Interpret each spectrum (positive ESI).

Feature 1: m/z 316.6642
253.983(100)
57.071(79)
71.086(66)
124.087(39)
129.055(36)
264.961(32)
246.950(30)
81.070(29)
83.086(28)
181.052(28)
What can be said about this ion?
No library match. Formula: undetermined. Fragments with one fitting formula: 83.086 C6H11+, 81.070 C6H9+, 71.086 C5H11+, 57.071 C4H9+. Observed at 21.6 min.

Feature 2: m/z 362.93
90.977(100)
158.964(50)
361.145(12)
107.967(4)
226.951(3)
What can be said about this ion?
Probably not a sample metabolite as such: salt cluster ion, C2H9O10SNa6+. (p = 0.97). Observed at 21.0 min.

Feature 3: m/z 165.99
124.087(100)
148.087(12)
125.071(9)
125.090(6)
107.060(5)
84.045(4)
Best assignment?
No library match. Formula: undetermined. Observed at 21.5 min.

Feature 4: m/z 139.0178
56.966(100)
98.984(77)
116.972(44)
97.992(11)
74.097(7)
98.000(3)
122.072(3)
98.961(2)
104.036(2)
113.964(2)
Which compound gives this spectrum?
Likely inorganic or metal-containing ion. (p = 0.80). Observed at 22.0 min.

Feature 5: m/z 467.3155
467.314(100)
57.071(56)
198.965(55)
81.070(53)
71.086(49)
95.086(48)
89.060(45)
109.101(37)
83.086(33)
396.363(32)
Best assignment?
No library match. Formula: undetermined. Fragments with one fitting formula: 109.101 C8H13+, 95.086 C7H11+, 89.060 C4H9O2+, 83.086 C6H11+, 81.070 C6H9+, 71.086 C5H11+, 57.071 C4H9+. Observed at 20.1 min.

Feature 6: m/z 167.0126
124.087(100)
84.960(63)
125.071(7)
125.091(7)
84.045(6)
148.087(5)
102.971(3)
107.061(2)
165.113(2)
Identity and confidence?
Probably not a sample metabolite as such: calcium adduct ion, CaC5H7N2O2+. (p = 0.89). Observed at 22.0 min.

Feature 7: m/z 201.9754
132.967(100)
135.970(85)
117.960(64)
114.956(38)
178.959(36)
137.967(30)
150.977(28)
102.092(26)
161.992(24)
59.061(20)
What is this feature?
Likely inorganic or metal-containing ion. (p = 0.65). Observed at 21.6 min.

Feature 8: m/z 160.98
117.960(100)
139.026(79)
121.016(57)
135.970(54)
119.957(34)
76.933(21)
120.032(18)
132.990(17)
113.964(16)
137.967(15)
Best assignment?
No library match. Formula: undetermined. Observed at 21.8 min.

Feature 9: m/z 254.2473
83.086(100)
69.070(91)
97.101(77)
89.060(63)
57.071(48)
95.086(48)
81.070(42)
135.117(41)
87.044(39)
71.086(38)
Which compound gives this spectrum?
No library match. Formula: undetermined. Fragments with one fitting formula: 97.101 C7H13+, 95.086 C7H11+, 83.086 C6H11+, 81.070 C6H9+, 71.086 C5H11+, 69.070 C5H9+, 57.071 C4H9+. Observed at 19.6 min.

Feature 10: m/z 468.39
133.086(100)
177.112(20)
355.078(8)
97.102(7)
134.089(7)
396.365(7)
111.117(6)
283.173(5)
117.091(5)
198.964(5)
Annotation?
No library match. Formula: undetermined. Fragments with one fitting formula: 117.091 C6H13O2+, 111.117 C8H15+, 97.102 C7H13+. Observed at 20.2 min.

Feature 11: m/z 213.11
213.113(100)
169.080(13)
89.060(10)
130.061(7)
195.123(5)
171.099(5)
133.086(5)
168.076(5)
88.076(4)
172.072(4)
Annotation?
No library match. Formula: undetermined. Fragments with one fitting formula: 172.072 C6H10N3O3+, 89.060 C4H9O2+, 88.076 C4H10NO+. Observed at 21.2 min.

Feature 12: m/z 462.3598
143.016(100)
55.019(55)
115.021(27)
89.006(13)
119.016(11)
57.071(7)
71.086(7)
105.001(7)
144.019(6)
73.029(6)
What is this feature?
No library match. Formula: undetermined. Fragments with one fitting formula: 73.029 C3H5O2+, 71.086 C5H11+, 57.071 C4H9+, 55.019 C3H3O+. Observed at 20.3 min.

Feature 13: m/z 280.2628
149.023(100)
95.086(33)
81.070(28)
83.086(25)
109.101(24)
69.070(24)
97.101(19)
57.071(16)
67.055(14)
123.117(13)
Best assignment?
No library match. Formula: undetermined. Fragments with one fitting formula: 123.117 C9H15+, 109.101 C8H13+, 97.101 C7H13+, 95.086 C7H11+, 83.086 C6H11+, 81.070 C6H9+, 69.070 C5H9+, 67.055 C5H7+, 57.071 C4H9+. Observed at 20.3 min.

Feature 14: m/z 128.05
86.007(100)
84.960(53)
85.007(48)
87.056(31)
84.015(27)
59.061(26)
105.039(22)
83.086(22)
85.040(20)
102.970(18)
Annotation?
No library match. Formula: undetermined. Observed at 22.0 min.

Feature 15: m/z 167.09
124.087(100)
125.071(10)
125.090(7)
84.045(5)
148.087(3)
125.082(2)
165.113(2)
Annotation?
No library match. Formula: undetermined. Fragments with one fitting formula: 84.045 C4H6NO+. Observed at 20.6 min.

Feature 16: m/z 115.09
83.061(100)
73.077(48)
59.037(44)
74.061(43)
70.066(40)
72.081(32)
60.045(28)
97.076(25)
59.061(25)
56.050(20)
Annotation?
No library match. Formula: undetermined. Observed at 20.5 min.

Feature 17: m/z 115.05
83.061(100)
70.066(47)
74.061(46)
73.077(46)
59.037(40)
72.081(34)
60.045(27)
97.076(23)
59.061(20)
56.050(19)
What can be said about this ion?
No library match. Formula: undetermined. Fragments with one fitting formula: 83.061 C4H7N2+, 60.045 C2H6NO+, 59.061 C2H7N2+, 56.050 C3H6N+. Observed at 20.1 min.

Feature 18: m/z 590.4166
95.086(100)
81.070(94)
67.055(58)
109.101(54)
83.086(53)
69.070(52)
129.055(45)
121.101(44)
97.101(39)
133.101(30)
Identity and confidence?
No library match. Formula: undetermined. Fragments with one fitting formula: 133.101 C10H13+, 129.055 C6H9O3+, 121.101 C9H13+, 109.101 C8H13+, 97.101 C7H13+, 95.086 C7H11+, 83.086 C6H11+, 81.070 C6H9+, 69.070 C5H9+, 67.055 C5H7+. Observed at 19.6 min.

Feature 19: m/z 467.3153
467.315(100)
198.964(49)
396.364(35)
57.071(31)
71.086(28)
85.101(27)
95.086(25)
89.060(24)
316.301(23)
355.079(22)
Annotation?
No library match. Formula: undetermined. Fragments with one fitting formula: 95.086 C7H11+, 89.060 C4H9O2+, 85.101 C6H13+, 71.086 C5H11+, 57.071 C4H9+. Observed at 20.7 min.

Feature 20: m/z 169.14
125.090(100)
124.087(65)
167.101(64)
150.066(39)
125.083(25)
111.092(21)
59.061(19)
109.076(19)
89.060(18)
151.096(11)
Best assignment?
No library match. Formula: undetermined. Observed at 20.7 min.

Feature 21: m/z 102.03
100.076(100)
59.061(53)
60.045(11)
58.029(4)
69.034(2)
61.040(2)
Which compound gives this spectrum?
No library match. Formula: undetermined. Observed at 21.6 min.

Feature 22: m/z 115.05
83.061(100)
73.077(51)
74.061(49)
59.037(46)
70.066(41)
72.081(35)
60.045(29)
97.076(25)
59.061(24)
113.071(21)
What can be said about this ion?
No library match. Formula: undetermined. Fragments with one fitting formula: 83.061 C4H7N2+, 60.045 C2H6NO+, 59.061 C2H7N2+. Observed at 20.5 min.

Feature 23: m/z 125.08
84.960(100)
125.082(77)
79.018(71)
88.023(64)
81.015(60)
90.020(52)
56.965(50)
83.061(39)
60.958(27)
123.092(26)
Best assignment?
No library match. Formula: undetermined. Observed at 22.0 min.

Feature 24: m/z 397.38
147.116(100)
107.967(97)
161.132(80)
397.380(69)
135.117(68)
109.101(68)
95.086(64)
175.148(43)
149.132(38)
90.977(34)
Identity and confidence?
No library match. Formula: undetermined. Fragments with one fitting formula: 109.101 C8H13+, 95.086 C7H11+. Observed at 21.1 min.

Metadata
Sample origin: Nostoc punctiforme
MS platform: Q Exactive
Preparation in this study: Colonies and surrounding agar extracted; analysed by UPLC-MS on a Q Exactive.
Extract: colony and surrounding agar
Genotype: wild type
Medium: BG11 agar (with nitrogen)
Strain: ATCC 29133 (PCC 73102)
Dataset: Nostoc punctiforme ATCC 29133
MassIVE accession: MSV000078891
